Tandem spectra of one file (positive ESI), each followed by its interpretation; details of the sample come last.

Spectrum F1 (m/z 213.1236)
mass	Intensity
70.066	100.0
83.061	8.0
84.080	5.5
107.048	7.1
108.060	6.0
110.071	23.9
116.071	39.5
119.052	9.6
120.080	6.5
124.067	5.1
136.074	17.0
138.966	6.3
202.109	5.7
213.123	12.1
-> [M+H]+ of C10H16N2O3; a weak lead is Pro-Pro, O=C(O)C1CCCN1C(=O)C1CCCN1 or something close to it. Eluted at 24 s.
Chance of each structure for C10H16N2O3 [M+H]+: Pro-Pro, O=C(O)C1CCCN1C(=O)C1CCCN1: 66%; other: 34%

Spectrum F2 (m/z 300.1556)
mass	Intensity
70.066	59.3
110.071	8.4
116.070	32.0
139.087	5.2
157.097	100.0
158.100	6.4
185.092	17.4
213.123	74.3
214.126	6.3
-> [M+H]+ of C13H21N3O5; probably Ser-Pro-Pro, NC(CO)C(=O)N1CCCC1C(=O)N1CCCC1C(=O)O or a near isomer. Eluted at 27 s.
Chance of each structure for C13H21N3O5 [M+H]+: Ser-Pro-Pro, NC(CO)C(=O)N1CCCC1C(=O)N1CCCC1C(=O)O: 77%; other: 23%

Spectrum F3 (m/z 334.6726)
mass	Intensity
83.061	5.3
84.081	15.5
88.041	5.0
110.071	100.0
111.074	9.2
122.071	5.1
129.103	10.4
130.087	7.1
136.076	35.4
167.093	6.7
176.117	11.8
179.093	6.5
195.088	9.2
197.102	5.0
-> Small ions: 84.081 C5H10N+, 83.061 C4H7N2+. Commonly read as 84.081 (lysine or pipecolate immonium), though other structures fit. Eluted at 27 s.

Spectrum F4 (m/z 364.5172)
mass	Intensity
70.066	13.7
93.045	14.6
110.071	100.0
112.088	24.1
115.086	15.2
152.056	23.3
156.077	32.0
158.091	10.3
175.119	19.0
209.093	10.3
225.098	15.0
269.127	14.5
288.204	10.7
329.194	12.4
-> Small ions: 115.086 C5H11N2O+, 70.066 C4H8N+. Eluted at 30 s.

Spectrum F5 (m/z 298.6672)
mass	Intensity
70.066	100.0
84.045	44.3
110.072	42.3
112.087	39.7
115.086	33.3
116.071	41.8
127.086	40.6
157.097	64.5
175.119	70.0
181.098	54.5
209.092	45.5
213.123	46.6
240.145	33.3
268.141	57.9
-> Small ions: 84.045 C4H6NO+, 70.066 C4H8N+. Commonly read as 84.045 (glutamate or glutamine fragment), 70.066 (proline immonium), though other structures fit. Eluted at 31 s.

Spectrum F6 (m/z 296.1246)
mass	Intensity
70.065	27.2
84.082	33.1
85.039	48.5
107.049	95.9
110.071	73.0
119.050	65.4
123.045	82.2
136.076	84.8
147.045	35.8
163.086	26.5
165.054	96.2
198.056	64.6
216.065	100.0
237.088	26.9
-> [M+H]+ of C13H17N3O5; a weak lead is Asparaginyl-Tyrosine, NC(=O)CC(N)C(=O)NC(Cc1ccc(O)cc1)C(=O)O or something close to it. Eluted at 35 s.
Chance of each structure for C13H17N3O5 [M+H]+: Asparaginyl-Tyrosine, NC(=O)CC(N)C(=O)NC(Cc1ccc(O)cc1)C(=O)O: 54%; other: 46%

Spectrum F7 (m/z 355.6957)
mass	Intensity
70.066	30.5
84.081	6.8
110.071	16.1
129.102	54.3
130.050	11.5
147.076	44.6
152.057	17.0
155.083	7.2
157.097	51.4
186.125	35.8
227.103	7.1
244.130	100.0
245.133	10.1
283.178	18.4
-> Small ions: 84.081 C5H10N+, 70.066 C4H8N+. Commonly read as 70.066 (proline immonium), though other structures fit. Eluted at 35 s.

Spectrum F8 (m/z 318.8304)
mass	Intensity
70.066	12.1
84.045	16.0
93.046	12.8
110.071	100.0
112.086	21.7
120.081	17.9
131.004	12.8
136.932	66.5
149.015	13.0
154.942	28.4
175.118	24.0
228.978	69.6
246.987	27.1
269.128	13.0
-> Small ions: 84.045 C4H6NO+, 70.066 C4H8N+. Commonly read as 84.045 (glutamate or glutamine fragment), though other structures fit. Eluted at 40 s.

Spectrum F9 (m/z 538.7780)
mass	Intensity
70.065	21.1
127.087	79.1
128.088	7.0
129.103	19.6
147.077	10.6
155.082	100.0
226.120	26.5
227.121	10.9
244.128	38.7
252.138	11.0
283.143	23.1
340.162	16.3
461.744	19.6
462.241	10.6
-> Small ions: 70.065 C4H8N+. Commonly read as 70.065 (proline immonium), though other structures fit. Eluted at 50 s.

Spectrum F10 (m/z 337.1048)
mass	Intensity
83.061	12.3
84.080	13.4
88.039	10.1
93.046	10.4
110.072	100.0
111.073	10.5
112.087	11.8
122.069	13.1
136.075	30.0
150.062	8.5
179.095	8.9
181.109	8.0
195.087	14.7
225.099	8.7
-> C15H18ClN4O3+; most likely C15H17ClN4O3 as [M+H]+. No structure assigned. This scan alone may not settle the call. Eluted at 53 s.
Chance of each structure for C15H17ClN4O3 [M+H]+: O=C(CCNc1ccc(Cl)cc1)NC(Cc1cnc[nH]1)C(=O)O (in silico): 12%; other: 88%

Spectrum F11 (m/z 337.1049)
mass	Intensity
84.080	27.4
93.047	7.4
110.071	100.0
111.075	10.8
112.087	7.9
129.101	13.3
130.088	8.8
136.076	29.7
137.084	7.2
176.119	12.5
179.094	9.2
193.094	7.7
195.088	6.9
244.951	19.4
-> C15H18ClN4O3+; most likely C15H17ClN4O3 as [M+H]+. No structure assigned. This scan alone may not settle the call. Eluted at 55 s.
Chance of each structure for C15H17ClN4O3 [M+H]+: O=C(CCNc1ccc(Cl)cc1)NC(Cc1cnc[nH]1)C(=O)O (in silico): 12%; other: 88%

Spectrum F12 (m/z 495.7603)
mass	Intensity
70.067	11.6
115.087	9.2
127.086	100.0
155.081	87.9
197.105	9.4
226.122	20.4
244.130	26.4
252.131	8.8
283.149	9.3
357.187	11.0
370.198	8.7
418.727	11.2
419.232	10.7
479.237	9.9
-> Small ions: 115.087 C5H11N2O+, 70.067 C4H8N+. Eluted at 86 s.

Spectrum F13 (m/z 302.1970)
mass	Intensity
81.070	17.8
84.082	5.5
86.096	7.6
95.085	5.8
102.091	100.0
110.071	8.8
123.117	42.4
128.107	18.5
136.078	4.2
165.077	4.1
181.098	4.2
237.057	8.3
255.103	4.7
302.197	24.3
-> [M+H]+ of C15H27NO5; best candidate, uncertain: CC1(C)CC(OC(=O)CCC(=O)O)CC(C)(C)N1CCO. This scan alone may not settle the call. Eluted at 99 s.
Chance of each structure for C15H27NO5 [M+H]+: CC1(C)CC(OC(=O)CCC(=O)O)CC(C)(C)N1CCO: 54%; CC1(C)CC(O)CC(C)(C)N1CCOC(=O)CCC(=O)O: 4%; CCON1C(C)(C)CC(OC(=O)CCC(=O)O)CC1(C)C: 3%; CC(O)N1C(C)(C)CC(OC(=O)CCC(=O)O)CC1(C)C: 3%; other: 36%

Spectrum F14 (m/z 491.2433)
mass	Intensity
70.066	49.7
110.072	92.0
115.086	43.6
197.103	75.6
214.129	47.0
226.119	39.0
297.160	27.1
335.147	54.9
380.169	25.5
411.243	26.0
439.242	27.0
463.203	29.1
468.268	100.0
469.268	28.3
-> Small ions: 115.086 C5H11N2O+, 70.066 C4H8N+. Commonly read as 70.066 (proline immonium), though other structures fit. Eluted at 119 s.

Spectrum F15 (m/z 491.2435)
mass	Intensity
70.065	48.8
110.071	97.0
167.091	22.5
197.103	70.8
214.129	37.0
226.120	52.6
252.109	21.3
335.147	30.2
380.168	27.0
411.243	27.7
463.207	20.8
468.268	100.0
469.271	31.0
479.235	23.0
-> Small ions: 70.065 C4H8N+. Commonly read as 70.065 (proline immonium), though other structures fit. Eluted at 121 s.

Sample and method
Source: Homo sapiens
Acquired on: maXis
Study design: Saliva from ten healthy volunteers was collected at nine time points over a day, with some time points taken before and after tooth brushing. The study profiles saliva metabolite variation over time and with brushing.
Extract: methanol
Treatment: after tooth brushing
Time: time point 9
Material: saliva
Study: SEED - Saliva Metabolomics
